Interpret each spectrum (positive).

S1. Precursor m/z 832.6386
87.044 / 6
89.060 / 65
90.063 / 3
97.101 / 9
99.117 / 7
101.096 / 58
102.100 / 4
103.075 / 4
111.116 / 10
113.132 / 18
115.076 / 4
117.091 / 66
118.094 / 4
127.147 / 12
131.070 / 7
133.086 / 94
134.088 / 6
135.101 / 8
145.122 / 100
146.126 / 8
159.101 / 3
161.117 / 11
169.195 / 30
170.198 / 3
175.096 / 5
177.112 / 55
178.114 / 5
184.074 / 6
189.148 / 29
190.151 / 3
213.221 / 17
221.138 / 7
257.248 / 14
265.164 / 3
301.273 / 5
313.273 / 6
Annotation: Likely CCCCCCCCCCCCCCCCOCCOCCOCCOCCOCCOCCOCCOCCOCCOCCOCCOCCOCCO or a close isomer (C42H86O14, [M+NH4]+). tR 1554 s.
Candidates for C42H86O14 [M+NH4]+, with the chance of each: CCCCCCCCCCCCCCCCOCCOCCOCCOCCOCCOCCOCCOCCOCCOCCOCCOCCOCCO 70%; other 30%
Peak formulas, by exact mass: 313.273 = C19H37O3+; 301.273 = C18H37O3+; 257.248 = C16H33O2+; 221.138 = C10H21O5+; 213.221 = C14H29O+; 189.148 = C10H21O3+; 177.112 = C8H17O4+; 175.096 = C8H15O4+; 169.195 = C12H25+; 161.117 = C8H17O3+; 145.122 = C8H17O2+; 135.101 = C6H15O3+; 133.086 = C6H13O3+; 131.070 = C6H11O3+; 127.147 = C9H19+; 117.091 = C6H13O2+; 113.132 = C8H17+; 111.116 = C8H15+; 103.075 = C5H11O2+; 101.096 = C6H13O+; 99.117 = C7H15+; 97.101 = C7H13+; 89.060 = C4H9O2+; 87.044 = C4H7O2+

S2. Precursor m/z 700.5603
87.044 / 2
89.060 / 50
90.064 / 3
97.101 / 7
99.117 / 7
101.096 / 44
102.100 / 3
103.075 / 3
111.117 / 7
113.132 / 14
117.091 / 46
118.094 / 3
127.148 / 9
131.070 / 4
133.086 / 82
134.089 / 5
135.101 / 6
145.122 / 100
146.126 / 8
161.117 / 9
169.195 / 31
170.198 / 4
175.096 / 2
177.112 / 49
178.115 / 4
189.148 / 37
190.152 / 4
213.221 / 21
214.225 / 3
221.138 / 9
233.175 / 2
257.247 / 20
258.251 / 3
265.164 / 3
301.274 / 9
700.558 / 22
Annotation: [M+NH4]+ of C36H74O11; a weak lead is CCCCCCCCCCCCOCCOCCOCCOCCOCCOCCOCCOCCOCCOCCOCCCC or something close to it. Class: Organooxygen compounds. tR 1560 s.
Candidates for C36H74O11 [M+NH4]+, with the chance of each: CCCCCCCCCCCCOCCOCCOCCOCCOCCOCCOCCOCCOCCOCCOCCCC 61%; other 39%
Peak formulas, by exact mass: 700.558 = C36H78NO11+ precursor; 301.274 = C18H37O3+; 257.247 = C16H33O2+; 221.138 = C10H21O5+; 213.221 = C14H29O+; 189.148 = C10H21O3+; 177.112 = C8H17O4+; 169.195 = C12H25+; 161.117 = C8H17O3+; 145.122 = C8H17O2+; 135.101 = C6H15O3+; 133.086 = C6H13O3+; 131.070 = C6H11O3+; 127.148 = C9H19+; 117.091 = C6H13O2+; 113.132 = C8H17+; 111.117 = C8H15+; 101.096 = C6H13O+; 99.117 = C7H15+; 97.101 = C7H13+; 89.060 = C4H9O2+

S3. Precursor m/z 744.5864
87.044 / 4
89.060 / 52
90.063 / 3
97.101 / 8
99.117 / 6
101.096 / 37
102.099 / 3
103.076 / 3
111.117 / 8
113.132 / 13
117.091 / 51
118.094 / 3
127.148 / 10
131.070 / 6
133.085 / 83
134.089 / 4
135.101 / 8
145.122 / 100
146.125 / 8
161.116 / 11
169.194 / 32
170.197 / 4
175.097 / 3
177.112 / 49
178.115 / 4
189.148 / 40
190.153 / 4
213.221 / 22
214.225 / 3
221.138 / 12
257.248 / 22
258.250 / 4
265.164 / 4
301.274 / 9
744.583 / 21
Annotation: [M+NH4]+ of C38H78O12; a weak lead is CCCCCCCCCCCCOCCOCCOCCOCCOCCOCCOCCOCCOCCOCCOCCOCCCC or something close to it. Class: Organooxygen compounds. tR 1561 s.
Candidates for C38H78O12 [M+NH4]+, with the chance of each: CCCCCCCCCCCCOCCOCCOCCOCCOCCOCCOCCOCCOCCOCCOCCOCCCC 51%; CCCCCCCCCCCCCCCCOCCOCCOCCOCCOCCOCCOCCOCCOCCOCCOCCO 4%; other 45%
Peak formulas, by exact mass: 744.583 = C38H82NO12+ precursor; 301.274 = C18H37O3+; 257.248 = C16H33O2+; 221.138 = C10H21O5+; 213.221 = C14H29O+; 189.148 = C10H21O3+; 177.112 = C8H17O4+; 169.194 = C12H25+; 161.116 = C8H17O3+; 145.122 = C8H17O2+; 135.101 = C6H15O3+; 133.085 = C6H13O3+; 131.070 = C6H11O3+; 127.148 = C9H19+; 117.091 = C6H13O2+; 113.132 = C8H17+; 111.117 = C8H15+; 101.096 = C6H13O+; 99.117 = C7H15+; 97.101 = C7H13+; 89.060 = C4H9O2+

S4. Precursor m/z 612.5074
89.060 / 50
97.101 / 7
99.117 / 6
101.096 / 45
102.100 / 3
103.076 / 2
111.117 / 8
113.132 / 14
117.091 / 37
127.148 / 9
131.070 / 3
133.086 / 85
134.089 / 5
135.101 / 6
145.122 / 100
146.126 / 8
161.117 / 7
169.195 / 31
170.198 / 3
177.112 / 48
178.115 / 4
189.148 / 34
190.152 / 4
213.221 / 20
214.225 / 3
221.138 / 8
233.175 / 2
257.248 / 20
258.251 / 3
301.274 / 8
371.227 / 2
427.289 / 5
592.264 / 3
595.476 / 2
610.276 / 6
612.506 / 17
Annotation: [M+NH4]+ of C32H66O9; a weak lead is CCCCCCCCCCCCOCCOCCOCCOCCOCCOCCOCCOCCOCCCC or something close to it. tR 1568 s.
Candidates for C32H66O9 [M+NH4]+, with the chance of each: CCCCCCCCCCCCOCCOCCOCCOCCOCCOCCOCCOCCOCCCC 51%; other 49%
Peak formulas, by exact mass: 612.506 = C32H70NO9+ precursor; 427.289 = C20H43O9+; 301.274 = C18H37O3+; 257.248 = C16H33O2+; 213.221 = C14H29O+; 189.148 = C10H21O3+; 169.195 = C12H25+; 161.117 = C8H17O3+; 145.122 = C8H17O2+; 135.101 = C6H15O3+; 127.148 = C9H19+; 117.091 = C6H13O2+; 113.132 = C8H17+; 111.117 = C8H15+; 101.096 = C6H13O+; 99.117 = C7H15+; 97.101 = C7H13+

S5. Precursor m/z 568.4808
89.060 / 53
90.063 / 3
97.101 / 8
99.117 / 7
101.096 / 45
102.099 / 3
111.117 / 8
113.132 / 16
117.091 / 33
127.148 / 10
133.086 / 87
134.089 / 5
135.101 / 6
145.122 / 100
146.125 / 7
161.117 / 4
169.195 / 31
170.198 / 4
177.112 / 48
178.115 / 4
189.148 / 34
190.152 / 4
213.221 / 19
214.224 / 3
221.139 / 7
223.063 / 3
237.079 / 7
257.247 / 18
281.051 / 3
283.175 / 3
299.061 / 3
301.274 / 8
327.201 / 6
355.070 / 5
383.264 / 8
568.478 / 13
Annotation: [M+NH4]+ of C30H62O8; a weak lead is CCCCCCCCCCCCOCCOCCOCCOCCOCCOCCOCCOCCCC or something close to it. tR 1569 s.
Candidates for C30H62O8 [M+NH4]+, with the chance of each: CCCCCCCCCCCCOCCOCCOCCOCCOCCOCCOCCOCCCC 56%; CCCCCCCCCCCCOCCOCCOCCOCCOCCOCCOCCCCCCO 3%; other 41%
Peak formulas, by exact mass: 568.478 = C30H66NO8+ precursor; 383.264 = C18H39O8+; 327.201 = C14H31O8+; 301.274 = C18H37O3+; 257.247 = C16H33O2+; 213.221 = C14H29O+; 189.148 = C10H21O3+; 169.195 = C12H25+; 161.117 = C8H17O3+; 145.122 = C8H17O2+; 135.101 = C6H15O3+; 127.148 = C9H19+; 117.091 = C6H13O2+; 113.132 = C8H17+; 111.117 = C8H15+; 101.096 = C6H13O+; 99.117 = C7H15+; 97.101 = C7H13+

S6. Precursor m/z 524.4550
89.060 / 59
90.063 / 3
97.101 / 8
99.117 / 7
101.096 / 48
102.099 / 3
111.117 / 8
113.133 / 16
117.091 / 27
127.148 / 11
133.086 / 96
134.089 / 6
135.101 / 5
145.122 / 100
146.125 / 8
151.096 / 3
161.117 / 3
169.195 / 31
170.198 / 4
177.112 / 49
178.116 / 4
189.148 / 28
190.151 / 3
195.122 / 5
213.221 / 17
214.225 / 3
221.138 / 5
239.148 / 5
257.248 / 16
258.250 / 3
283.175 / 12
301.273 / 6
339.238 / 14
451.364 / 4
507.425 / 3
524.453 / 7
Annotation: [M+NH4]+ of C28H58O7; a weak lead is CCCCCCCCCCCCOCCOCCOCCOCCOCCOCCOCCCC or something close to it. Class: Organooxygen compounds. tR 1576 s.
Candidates for C28H58O7 [M+NH4]+, with the chance of each: CCCCCCCCCCCCOCCOCCOCCOCCOCCOCCOCCCC 62%; other 38%
Peak formulas, by exact mass: 524.453 = C28H62NO7+ precursor; 451.364 = C24H51O7+ (loss of C4H11N); 339.238 = C16H35O7+; 283.175 = C12H27O7+; 257.248 = C16H33O2+; 239.148 = C10H23O6+; 213.221 = C14H29O+; 195.122 = C8H19O5+; 189.148 = C10H21O3+; 169.195 = C12H25+; 145.122 = C8H17O2+; 135.101 = C6H15O3+; 127.148 = C9H19+; 117.091 = C6H13O2+; 113.133 = C8H17+; 111.117 = C8H15+; 101.096 = C6H13O+; 99.117 = C7H15+; 97.101 = C7H13+

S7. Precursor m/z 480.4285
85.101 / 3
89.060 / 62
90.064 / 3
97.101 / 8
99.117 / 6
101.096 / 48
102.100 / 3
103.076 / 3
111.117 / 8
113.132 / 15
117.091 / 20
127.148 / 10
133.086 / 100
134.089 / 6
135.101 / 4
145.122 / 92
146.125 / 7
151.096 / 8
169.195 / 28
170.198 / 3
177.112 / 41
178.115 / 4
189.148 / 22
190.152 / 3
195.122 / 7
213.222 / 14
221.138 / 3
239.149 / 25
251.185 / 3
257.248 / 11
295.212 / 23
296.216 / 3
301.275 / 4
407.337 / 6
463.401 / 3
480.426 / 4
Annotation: Likely formula C26H54O6 ([M+NH4]+, ion C26H58NO6+). Class: Organooxygen compounds. tR 1579 s.
Candidates for C26H54O6 [M+NH4]+, with the chance of each: 2-[2-[2-[2-(2-hexadecoxyethoxy)ethoxy]ethoxy]ethoxy]ethanol, CCCCCCCCCCCCCCCCOCCOCCOCCOCCOCCO 44%; CCCCCCCCCCCCOCCOCCOCCOCCOCCOCCCC 9%; other 47%
Peak formulas, by exact mass: 480.426 = C26H58NO6+ precursor; 407.337 = C22H47O6+ (loss of C4H11N); 295.212 = C14H31O6+; 257.248 = C16H33O2+; 239.149 = C10H23O6+; 213.222 = C14H29O+; 195.122 = C8H19O5+; 189.148 = C10H21O3+; 169.195 = C12H25+; 151.096 = C6H15O4+; 145.122 = C8H17O2+; 135.101 = C6H15O3+; 127.148 = C9H19+; 117.091 = C6H13O2+; 113.132 = C8H17+; 111.117 = C8H15+; 101.096 = C6H13O+; 99.117 = C7H15+; 97.101 = C7H13+

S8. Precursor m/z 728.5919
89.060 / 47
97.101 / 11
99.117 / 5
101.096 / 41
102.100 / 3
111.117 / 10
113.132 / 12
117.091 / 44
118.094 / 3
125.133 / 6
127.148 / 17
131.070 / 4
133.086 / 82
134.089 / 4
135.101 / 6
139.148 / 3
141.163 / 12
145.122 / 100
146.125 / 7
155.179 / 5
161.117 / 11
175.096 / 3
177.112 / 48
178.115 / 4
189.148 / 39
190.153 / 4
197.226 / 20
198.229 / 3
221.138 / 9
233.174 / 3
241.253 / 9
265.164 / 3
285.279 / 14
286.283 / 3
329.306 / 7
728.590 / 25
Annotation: [M+NH4]+ of C38H78O11; a weak lead is CCCCCCCCCCCCCCCCCCOCCOCCOCCOCCOCCOCCOCCOCCOCCOCCO or something close to it. Class: Organooxygen compounds. tR 1602 s.
Candidates for C38H78O11 [M+NH4]+, with the chance of each: CCCCCCCCCCCCCCCCCCOCCOCCOCCOCCOCCOCCOCCOCCOCCOCCO 67%; other 33%
Peak formulas, by exact mass: 728.590 = C38H82NO11+ precursor; 329.306 = C20H41O3+; 285.279 = C18H37O2+; 241.253 = C16H33O+; 197.226 = C14H29+; 189.148 = C10H21O3+; 161.117 = C8H17O3+; 155.179 = C11H23+; 145.122 = C8H17O2+; 141.163 = C10H21+; 135.101 = C6H15O3+; 127.148 = C9H19+; 125.133 = C9H17+; 117.091 = C6H13O2+; 113.132 = C8H17+; 111.117 = C8H15+; 101.096 = C6H13O+; 99.117 = C7H15+; 97.101 = C7H13+

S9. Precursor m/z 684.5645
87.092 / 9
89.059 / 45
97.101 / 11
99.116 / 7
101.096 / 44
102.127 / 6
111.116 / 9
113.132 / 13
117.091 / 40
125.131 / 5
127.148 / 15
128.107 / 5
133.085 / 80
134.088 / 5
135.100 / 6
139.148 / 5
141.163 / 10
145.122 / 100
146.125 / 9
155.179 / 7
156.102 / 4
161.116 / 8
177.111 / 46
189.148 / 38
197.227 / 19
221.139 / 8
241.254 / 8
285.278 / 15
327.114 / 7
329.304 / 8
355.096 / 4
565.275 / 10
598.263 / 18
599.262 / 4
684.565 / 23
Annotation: Low-mass fragments fit 155.179 C11H23+, 141.163 C10H21+, 139.148 C10H19+, 128.107 C7H14NO+, 127.148 C9H19+, 113.132 C8H17+, 111.116 C8H15+, 102.127 C6H16N+, 101.096 C6H13O+, 99.116 C7H15+, 97.101 C7H13+, 89.059 C4H9O2+, 87.092 C4H11N2+. Possible markers: 89.059 (polyethylene glycol unit). tR 1609 s.

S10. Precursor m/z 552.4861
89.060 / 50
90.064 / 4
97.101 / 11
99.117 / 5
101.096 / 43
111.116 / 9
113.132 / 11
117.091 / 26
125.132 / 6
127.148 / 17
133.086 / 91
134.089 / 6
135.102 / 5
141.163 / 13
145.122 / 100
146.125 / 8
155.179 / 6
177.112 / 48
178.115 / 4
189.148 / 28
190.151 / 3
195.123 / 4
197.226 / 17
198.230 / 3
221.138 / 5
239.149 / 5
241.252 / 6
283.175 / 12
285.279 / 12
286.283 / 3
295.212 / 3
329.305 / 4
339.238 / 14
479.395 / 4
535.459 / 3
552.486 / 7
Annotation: Likely formula C30H62O7 ([M+NH4]+, ion C30H66NO7+). tR 1617 s.
Candidates for C30H62O7 [M+NH4]+, with the chance of each: CCCCCCCCCCCCCCOCCOCCOCCOCCOCCOCCOCCCC (in silico) 21%; other 79%
Peak formulas, by exact mass: 552.486 = C30H66NO7+ precursor; 339.238 = C16H35O7+; 285.279 = C18H37O2+; 283.175 = C12H27O7+; 241.252 = C16H33O+; 239.149 = C10H23O6+; 197.226 = C14H29+; 195.123 = C8H19O5+; 189.148 = C10H21O3+; 155.179 = C11H23+; 145.122 = C8H17O2+; 141.163 = C10H21+; 135.102 = C6H15O3+; 127.148 = C9H19+; 125.132 = C9H17+; 117.091 = C6H13O2+; 113.132 = C8H17+; 111.116 = C8H15+; 101.096 = C6H13O+; 99.117 = C7H15+; 97.101 = C7H13+

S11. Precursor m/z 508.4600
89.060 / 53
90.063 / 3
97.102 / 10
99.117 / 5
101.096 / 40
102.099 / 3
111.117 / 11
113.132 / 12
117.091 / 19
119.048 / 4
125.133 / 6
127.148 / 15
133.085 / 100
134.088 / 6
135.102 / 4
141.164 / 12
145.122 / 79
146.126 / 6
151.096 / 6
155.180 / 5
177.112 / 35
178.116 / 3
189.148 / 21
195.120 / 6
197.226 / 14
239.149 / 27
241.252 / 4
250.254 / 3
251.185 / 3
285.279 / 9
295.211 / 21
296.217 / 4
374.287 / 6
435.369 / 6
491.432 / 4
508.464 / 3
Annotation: Likely formula C28H58O6 ([M+NH4]+, ion C28H62NO6+). tR 1623 s.
Candidates for C28H58O6 [M+NH4]+, with the chance of each: CCCCCCCCCCCCCCOCCOCCOCCOCCOCCOCCCC (in silico) 20%; other 80%
Peak formulas, by exact mass: 435.369 = C24H51O6+ (loss of C4H11N); 295.211 = C14H31O6+; 241.252 = C16H33O+; 239.149 = C10H23O6+; 197.226 = C14H29+; 189.148 = C10H21O3+; 155.180 = C11H23+; 151.096 = C6H15O4+; 145.122 = C8H17O2+; 141.164 = C10H21+; 127.148 = C9H19+; 125.133 = C9H17+; 117.091 = C6H13O2+; 113.132 = C8H17+; 111.117 = C8H15+; 101.096 = C6H13O+; 99.117 = C7H15+; 97.102 = C7H13+

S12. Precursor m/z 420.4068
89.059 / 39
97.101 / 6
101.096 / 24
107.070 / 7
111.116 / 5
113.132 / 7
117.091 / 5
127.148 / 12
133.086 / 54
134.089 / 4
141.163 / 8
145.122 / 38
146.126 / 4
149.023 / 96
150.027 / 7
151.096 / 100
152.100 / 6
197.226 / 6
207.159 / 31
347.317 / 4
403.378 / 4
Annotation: [M+NH4]+ of C24H50O4; a weak lead is 2-[2-(2-octadecoxyethoxy)ethoxy]ethanol, CCCCCCCCCCCCCCCCCCOCCOCCOCCO or something close to it. tR 1635 s.
Candidates for C24H50O4 [M+NH4]+, with the chance of each: 2-[2-(2-octadecoxyethoxy)ethoxy]ethanol, CCCCCCCCCCCCCCCCCCOCCOCCOCCO 43%; CC(C)CCCCCCCCCCCCCCCOCCOCCOCCO (in silico) 8%; other 49%
Peak formulas, by exact mass: 403.378 = C24H51O4+ (loss of NH3); 207.159 = C10H23O4+; 197.226 = C14H29+; 151.096 = C6H15O4+; 145.122 = C8H17O2+; 141.163 = C10H21+; 127.148 = C9H19+; 117.091 = C6H13O2+; 113.132 = C8H17+; 111.116 = C8H15+; 107.070 = C4H11O3+; 101.096 = C6H13O+; 97.101 = C7H13+

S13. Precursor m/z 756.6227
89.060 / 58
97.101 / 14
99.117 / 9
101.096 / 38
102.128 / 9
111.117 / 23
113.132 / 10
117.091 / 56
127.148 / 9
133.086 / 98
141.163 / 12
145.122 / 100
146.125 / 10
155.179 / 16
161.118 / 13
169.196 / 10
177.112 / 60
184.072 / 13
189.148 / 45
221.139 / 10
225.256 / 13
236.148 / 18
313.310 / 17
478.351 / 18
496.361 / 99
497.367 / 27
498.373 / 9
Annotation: [M+NH4]+ of C40H82O11; a weak lead is CCCCCCCCCCCCCCCCOCCOCCOCCOCCOCCOCCOCCOCCOCCOCCOCCCC or something close to it. Class: Organooxygen compounds. tR 1642 s.
Candidates for C40H82O11 [M+NH4]+, with the chance of each: CCCCCCCCCCCCCCCCOCCOCCOCCOCCOCCOCCOCCOCCOCCOCCOCCCC 51%; other 49%
Peak formulas, by exact mass: 313.310 = C20H41O2+; 236.148 = C10H22NO5+; 225.256 = C16H33+; 189.148 = C10H21O3+; 184.072 = C9H12O4+•; 161.118 = C8H17O3+; 155.179 = C11H23+; 145.122 = C8H17O2+; 127.148 = C9H19+; 117.091 = C6H13O2+; 113.132 = C8H17+; 111.117 = C8H15+; 101.096 = C6H13O+; 99.117 = C7H15+; 97.101 = C7H13+

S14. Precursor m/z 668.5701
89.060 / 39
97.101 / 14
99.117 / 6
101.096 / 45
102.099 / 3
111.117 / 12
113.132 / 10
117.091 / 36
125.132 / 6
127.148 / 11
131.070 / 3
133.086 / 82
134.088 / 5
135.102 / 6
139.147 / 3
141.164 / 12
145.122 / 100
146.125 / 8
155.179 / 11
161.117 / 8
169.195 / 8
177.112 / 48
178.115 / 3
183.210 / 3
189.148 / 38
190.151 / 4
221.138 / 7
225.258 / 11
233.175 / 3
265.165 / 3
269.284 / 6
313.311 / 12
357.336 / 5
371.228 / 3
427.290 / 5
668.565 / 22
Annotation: [M+NH4]+ of C36H74O9; a weak lead is CCCCCCCCCCCCCCCCOCCOCCOCCOCCOCCOCCOCCOCCOCCCC or something close to it. Class: Organooxygen compounds. tR 1647 s.
Candidates for C36H74O9 [M+NH4]+, with the chance of each: CCCCCCCCCCCCCCCCOCCOCCOCCOCCOCCOCCOCCOCCOCCCC 51%; other 49%
Peak formulas, by exact mass: 668.565 = C36H78NO9+ precursor; 427.290 = C20H43O9+; 357.336 = C22H45O3+; 313.311 = C20H41O2+; 269.284 = C18H37O+; 225.258 = C16H33+; 189.148 = C10H21O3+; 169.195 = C12H25+; 161.117 = C8H17O3+; 155.179 = C11H23+; 145.122 = C8H17O2+; 141.164 = C10H21+; 135.102 = C6H15O3+; 127.148 = C9H19+; 125.132 = C9H17+; 117.091 = C6H13O2+; 113.132 = C8H17+; 111.117 = C8H15+; 101.096 = C6H13O+; 99.117 = C7H15+; 97.101 = C7H13+

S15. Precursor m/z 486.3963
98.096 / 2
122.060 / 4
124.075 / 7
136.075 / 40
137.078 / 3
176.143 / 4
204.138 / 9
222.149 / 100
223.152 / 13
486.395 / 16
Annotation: Candidate ion formulas, none certain: C31H52NO3+ (score 0.90, explains 83%). If C31H52NO3+: assigned ions: 222.149 C13H20NO2+, 204.138 C13H18NO+, 136.075 C8H10NO+, 124.075 C7H10NO+, 122.060 C7H8NO+. tR 1648 s.

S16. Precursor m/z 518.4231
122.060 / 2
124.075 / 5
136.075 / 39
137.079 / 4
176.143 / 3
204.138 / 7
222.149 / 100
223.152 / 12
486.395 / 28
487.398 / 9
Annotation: Candidate ion formulas, none certain: C32H56NO4+ (score 0.86, explains 77%). If C32H56NO4+: fragment formulas: 486.395 C31H52NO3+, 222.149 C13H20NO2+, 204.138 C13H18NO+, 136.075 C8H10NO+, 124.075 C7H10NO+. Neutral losses: CH4O to 486.395. tR 1650 s.

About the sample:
Source given for the study: freshwater phytoplankton environmental sample
Instrument: impact
Method: C18 reversed-phase, ESI positive, Bruker Impact HD QTOF
Setting: eutrophic fishpond
Material: plankton net biomass from pond surface water
Extract: 75% methanol in water
Study: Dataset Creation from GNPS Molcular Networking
Tags: cyanobacteria, cyanopeptides, eutrophication, harmful bloom
